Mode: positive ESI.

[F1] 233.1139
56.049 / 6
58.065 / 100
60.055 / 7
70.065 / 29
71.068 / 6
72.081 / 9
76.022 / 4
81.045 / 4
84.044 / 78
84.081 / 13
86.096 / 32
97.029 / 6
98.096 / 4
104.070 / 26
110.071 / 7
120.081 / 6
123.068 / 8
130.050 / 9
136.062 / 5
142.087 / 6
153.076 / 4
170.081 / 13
Losses from the precursor: C5H7NO3 to 104.070. [M+H]+ of C9H16N2O5, probably gamma-Glutamyl-2-aminobutyric acid, CCC(NC(=O)CCC(N)C(=O)O)C(=O)O. Class: Carboxylic acids and derivatives. Retention 1.2 min.
Chance of each structure for C9H16N2O5 [M+H]+: gamma-Glutamyl-2-aminobutyric acid, CCC(NC(=O)CCC(N)C(=O)O)C(=O)O: 0.78; none of these: 0.22

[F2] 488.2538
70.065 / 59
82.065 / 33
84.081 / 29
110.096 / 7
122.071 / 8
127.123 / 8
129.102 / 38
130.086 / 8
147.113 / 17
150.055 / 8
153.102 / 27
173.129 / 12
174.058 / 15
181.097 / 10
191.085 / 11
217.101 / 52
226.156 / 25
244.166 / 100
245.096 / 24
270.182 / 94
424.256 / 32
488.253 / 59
Best ion formula, uncertain: C21H38N5O6S+. Retention 1.2 min.
Chance of each structure for C21H37N5O6S [M+H]+: CS(=O)CCC(NC(=O)C1CCCN1C(=O)C(CCCCN)NC(=O)C1CCCN1)C(=O)O (in silico): 0.25; none of these: 0.75

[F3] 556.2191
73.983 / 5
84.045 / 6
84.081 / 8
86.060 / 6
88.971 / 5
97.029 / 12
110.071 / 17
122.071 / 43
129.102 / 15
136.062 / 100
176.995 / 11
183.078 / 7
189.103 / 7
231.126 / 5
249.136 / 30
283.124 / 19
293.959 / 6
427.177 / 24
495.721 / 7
Losses from the precursor: C5H7NO3 to 427.177. Likely formula C22H33N7O8S ([M+H]+, ion C22H34N7O8S+). A better scan would help confirm this. Retention 1.2 min.
Chance of each structure for C22H33N7O8S [M+H]+: CC(=C(CCO)SCC(NC(=O)CCC(N)C(=O)O)C(=O)NCC(=O)O)N(C=O)Cc1cnc(C)nc1N (in silico): 0.10; none of these: 0.90

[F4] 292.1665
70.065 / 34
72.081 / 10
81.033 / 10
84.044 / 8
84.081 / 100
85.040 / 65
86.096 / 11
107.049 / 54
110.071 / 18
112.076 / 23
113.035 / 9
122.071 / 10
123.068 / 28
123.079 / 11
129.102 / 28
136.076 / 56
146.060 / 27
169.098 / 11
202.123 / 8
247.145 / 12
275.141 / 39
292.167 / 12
Losses from the precursor: NH3 to 275.141, CH3NO to 247.145. Composition C15H22N3O3+; not identified further. Class: Carboxylic acids and derivatives. A better scan would help confirm this. Retention 1.2 min.

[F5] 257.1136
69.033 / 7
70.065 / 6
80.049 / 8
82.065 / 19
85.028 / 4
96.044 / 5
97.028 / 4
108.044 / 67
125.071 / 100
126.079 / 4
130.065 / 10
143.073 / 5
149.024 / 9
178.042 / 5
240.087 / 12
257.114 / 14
Losses from the precursor: NH3 to 240.087, C5H8O4 to 125.071. Tentatively 1-(beta-Ribofuranosyl)-1,4-dihydronicotinamide, NC(=O)C1=CN(C2OC(CO)C(O)C2O)C=CC1 (C11H16N2O5, [M+H]+). Retention 1.3 min.
Chance of each structure for C11H16N2O5 [M+H]+: 1-(beta-Ribofuranosyl)-1,4-dihydronicotinamide, NC(=O)C1=CN(C2OC(CO)C(O)C2O)C=CC1: 0.52; none of these: 0.48

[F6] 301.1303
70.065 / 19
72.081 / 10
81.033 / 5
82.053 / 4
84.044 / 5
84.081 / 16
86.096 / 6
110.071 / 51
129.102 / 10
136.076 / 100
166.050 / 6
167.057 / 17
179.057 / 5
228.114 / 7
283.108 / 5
Likely formula C15H16N4O3 ([M+H]+, ion C15H17N4O3+). A better scan would help confirm this. Retention 1.3 min.
Chance of each structure: O=C1NC(Cc2cnc[nH]2)C(=O)NC1Cc1ccc(O)cc1 as [M+H]+ (in silico): 0.17; YH dipeptide, NC(Cc1ccc(O)cc1)C(=O)NC(Cc1cnc[nH]1)C(=O)O as [M+H-H2O]+: 0.05; none of these: 0.78

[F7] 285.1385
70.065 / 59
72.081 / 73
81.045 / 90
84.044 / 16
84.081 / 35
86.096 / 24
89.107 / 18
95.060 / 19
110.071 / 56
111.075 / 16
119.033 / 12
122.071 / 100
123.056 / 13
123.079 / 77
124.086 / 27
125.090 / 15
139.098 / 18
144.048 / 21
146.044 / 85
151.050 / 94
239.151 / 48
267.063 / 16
Fragments with one fitting formula: 124.086 C6H10N3+, 122.071 C6H8N3+, 110.071 C5H8N3+, 86.096 C5H12N+, 84.081 C5H10N+, 81.045 C4H5N2+, 72.081 C4H10N+, 70.065 C4H8N+. Possible markers: 110.071 (histidine immonium), 86.096 (leucine or isoleucine immonium), 84.081 (lysine or pipecolate immonium). Candidate ion formulas, none certain: C12H21N4O2S+ (83% of fragment height). Retention 1.3 min.

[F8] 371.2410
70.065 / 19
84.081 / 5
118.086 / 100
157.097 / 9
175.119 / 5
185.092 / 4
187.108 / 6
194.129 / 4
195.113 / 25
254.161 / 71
Fragments with one fitting formula: 157.097 C7H13N2O2+, 118.086 C5H12NO2+, 70.065 C4H8N+. Possible markers: 70.065 (proline immonium). Candidate ion formulas, none certain: C16H31N6O4+ (100% of fragment height). Retention 1.3 min.

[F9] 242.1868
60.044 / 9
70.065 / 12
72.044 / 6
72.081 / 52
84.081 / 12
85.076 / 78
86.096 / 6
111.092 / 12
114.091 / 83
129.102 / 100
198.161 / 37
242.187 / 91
Best ion formula, uncertain: C12H24N3O2+. A better scan would help confirm this. Retention 1.3 min.

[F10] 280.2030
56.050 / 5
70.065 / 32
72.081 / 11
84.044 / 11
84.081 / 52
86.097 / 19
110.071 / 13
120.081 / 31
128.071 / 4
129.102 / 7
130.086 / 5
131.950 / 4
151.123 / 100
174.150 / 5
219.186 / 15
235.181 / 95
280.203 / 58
Losses from the precursor: CH3NO to 235.181. Best ion formula, uncertain: C15H26N3O2+. Retention 1.4 min.

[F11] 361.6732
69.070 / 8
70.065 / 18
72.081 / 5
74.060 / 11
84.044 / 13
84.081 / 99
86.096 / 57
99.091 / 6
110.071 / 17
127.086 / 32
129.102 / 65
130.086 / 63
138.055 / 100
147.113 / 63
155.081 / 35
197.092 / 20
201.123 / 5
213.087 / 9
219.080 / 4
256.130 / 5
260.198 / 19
Fragments with one fitting formula: 155.081 C7H11N2O2+, 147.113 C6H15N2O2+, 138.055 C7H8NO2+, 130.086 C6H12NO2+, 127.086 C6H11N2O+, 86.096 C5H12N+, 84.081 C5H10N+, 70.065 C4H8N+. Possible markers: 86.096 (leucine or isoleucine immonium), 84.081 (lysine or pipecolate immonium), 70.065 (proline immonium). Retention 1.4 min.

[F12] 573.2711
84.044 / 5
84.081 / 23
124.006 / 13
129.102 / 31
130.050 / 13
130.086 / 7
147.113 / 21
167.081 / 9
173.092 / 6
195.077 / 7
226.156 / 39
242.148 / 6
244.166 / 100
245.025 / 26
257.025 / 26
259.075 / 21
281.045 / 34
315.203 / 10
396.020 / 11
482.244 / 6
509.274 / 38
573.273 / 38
Fragments with one fitting formula: 173.092 C7H13N2O3+, 147.113 C6H15N2O2+, 130.086 C6H12NO2+, 130.050 C5H8NO3+, 129.102 C6H13N2O+, 84.081 C5H10N+, 84.044 C4H6NO+. Possible markers: 84.081 (lysine or pipecolate immonium). Retention 1.4 min.

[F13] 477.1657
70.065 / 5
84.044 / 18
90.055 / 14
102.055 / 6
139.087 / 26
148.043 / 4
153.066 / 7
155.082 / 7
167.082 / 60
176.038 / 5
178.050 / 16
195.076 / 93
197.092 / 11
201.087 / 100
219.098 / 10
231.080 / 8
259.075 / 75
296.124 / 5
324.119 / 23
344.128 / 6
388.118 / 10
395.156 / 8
Likely formula C18H28N4O9S ([M+H]+, ion C18H29N4O9S+). Retention 1.4 min.
Chance of each structure for C18H28N4O9S [M+H]+: CC(NC(=O)C(CCC(=O)O)NC(=O)C(CCS(C)=O)NC(=O)C1CCC(=O)N1)C(=O)O (in silico): 0.10; none of these: 0.90

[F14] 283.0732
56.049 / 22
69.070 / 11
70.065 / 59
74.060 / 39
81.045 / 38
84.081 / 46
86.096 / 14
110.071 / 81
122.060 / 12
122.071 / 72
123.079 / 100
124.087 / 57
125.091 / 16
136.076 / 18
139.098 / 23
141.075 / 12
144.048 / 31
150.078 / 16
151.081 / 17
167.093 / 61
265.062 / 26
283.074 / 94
Losses from the precursor: H2O to 265.062. Likely formula C10H16N2O4S ([M+Na]+, ion C10H16N2NaO4S+). Class: Biotin and derivatives. This ion alone may not settle the call. Retention 1.4 min.

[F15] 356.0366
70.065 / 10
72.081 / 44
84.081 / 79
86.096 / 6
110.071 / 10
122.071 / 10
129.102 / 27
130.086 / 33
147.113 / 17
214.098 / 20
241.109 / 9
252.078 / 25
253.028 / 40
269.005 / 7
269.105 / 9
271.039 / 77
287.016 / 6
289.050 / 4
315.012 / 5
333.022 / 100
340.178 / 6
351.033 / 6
Fragments with one fitting formula: 147.113 C6H15N2O2+, 130.086 C6H12NO2+, 129.102 C6H13N2O+, 122.071 C6H8N3+, 110.071 C5H8N3+, 84.081 C5H10N+, 72.081 C4H10N+, 70.065 C4H8N+. Possible markers: 84.081 (lysine or pipecolate immonium). Retention 1.5 min.

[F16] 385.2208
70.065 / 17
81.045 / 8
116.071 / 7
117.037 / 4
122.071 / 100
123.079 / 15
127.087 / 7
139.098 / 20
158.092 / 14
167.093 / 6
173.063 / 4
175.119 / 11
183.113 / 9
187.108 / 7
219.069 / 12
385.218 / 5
Best ion formula, uncertain: C16H29N6O5+. A better scan would help confirm this. Retention 1.5 min.
Chance of each structure: PyroGlu-Val-Arg, CC(C)C(NC(=O)C1CCC(=O)N1)C(=O)NC(CCCN=C(N)N)C(=O)O as [M+H]+: 0.32; glutamylvalylarginine, CC(C)C(NC(=O)C(N)CCC(=O)O)C(=O)NC(CCCN=C(N)N)C(=O)O as [M+H-H2O]+: 0.09; none of these: 0.59

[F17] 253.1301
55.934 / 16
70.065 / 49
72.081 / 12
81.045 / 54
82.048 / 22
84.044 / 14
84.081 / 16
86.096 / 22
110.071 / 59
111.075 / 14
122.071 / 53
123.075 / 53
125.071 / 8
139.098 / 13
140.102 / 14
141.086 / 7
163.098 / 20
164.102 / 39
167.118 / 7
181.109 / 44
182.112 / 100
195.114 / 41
Composition C11H17N4O3+; not identified further. A better scan would help confirm this. Retention 1.5 min.

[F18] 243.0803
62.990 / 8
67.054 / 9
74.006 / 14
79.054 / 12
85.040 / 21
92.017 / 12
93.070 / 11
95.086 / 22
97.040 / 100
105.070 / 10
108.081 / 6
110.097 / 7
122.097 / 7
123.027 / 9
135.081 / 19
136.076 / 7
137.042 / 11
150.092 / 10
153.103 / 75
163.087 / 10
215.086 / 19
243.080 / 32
Losses from the precursor: CO to 215.086. Fragments with one fitting formula: 153.103 C8H13N2O+, 135.081 C9H11O+, 105.070 C8H9+, 97.040 C4H5N2O+, 95.086 C7H11+, 93.070 C7H9+, 85.040 C3H5N2O+, 79.054 C6H7+. Candidate ion formulas, none certain: C10H15N2O3S+ (100% of fragment height). Top candidate: [M+H]+ of C10H14N2O3S. Retention 1.5 min.

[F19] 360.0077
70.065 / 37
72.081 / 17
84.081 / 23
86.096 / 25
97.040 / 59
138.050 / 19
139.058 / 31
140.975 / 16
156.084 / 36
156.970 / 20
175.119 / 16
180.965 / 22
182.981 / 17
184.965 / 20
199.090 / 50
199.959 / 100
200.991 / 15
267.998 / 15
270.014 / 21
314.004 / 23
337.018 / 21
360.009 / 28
Fragments with one fitting formula: 97.040 C4H5N2O+, 86.096 C5H12N+, 84.081 C5H10N+, 72.081 C4H10N+, 70.065 C4H8N+. Possible markers: 86.096 (leucine or isoleucine immonium), 84.081 (lysine or pipecolate immonium), 70.065 (proline immonium). Retention 1.5 min.

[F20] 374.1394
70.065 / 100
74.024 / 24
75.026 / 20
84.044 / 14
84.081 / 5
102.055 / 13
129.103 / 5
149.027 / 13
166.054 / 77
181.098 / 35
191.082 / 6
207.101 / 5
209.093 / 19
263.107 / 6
Likely formula C15H23N3O6S ([M+H]+, ion C15H24N3O6S+). Class: Polypeptides. Retention 1.6 min.
Chance of each structure: CS(=O)CCC(NC(=O)C1CCCN1C(=O)C1CCC(=O)N1)C(=O)O as [M+H]+ (in silico): 0.09; CS(=O)CCC(NC(=O)C1CCCN1C(=O)C(N)CCC(=O)O)C(=O)O as [M+H-H2O]+ (in silico): 0.07; none of these: 0.84

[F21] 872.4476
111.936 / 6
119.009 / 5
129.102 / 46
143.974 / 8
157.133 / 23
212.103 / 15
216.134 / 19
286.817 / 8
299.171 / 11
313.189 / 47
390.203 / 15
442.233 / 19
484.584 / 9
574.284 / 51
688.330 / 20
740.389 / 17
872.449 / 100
Best ion formula, uncertain: C36H62N11O14+. This ion alone may not settle the call. Retention 1.6 min.

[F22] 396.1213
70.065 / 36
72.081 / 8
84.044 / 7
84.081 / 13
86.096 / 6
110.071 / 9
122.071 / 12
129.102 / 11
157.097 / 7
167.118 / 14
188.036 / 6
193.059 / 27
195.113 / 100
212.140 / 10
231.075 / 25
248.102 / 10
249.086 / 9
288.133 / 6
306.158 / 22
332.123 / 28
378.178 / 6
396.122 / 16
Fragments with one fitting formula: 167.118 C9H15N2O+, 157.097 C7H13N2O2+, 122.071 C6H8N3+, 110.071 C5H8N3+, 84.081 C5H10N+, 84.044 C4H6NO+, 72.081 C4H10N+, 70.065 C4H8N+. Possible markers: 70.065 (proline immonium). Retention 1.6 min.

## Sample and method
Source: Escherichia coli
Mass spectrometer: Orbitrap ID-X
Preparation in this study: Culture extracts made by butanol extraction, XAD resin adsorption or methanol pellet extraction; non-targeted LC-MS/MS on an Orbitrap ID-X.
Sample: extract: XAD resin; method: Orbitrap ID-X LC-MS/MS
Project: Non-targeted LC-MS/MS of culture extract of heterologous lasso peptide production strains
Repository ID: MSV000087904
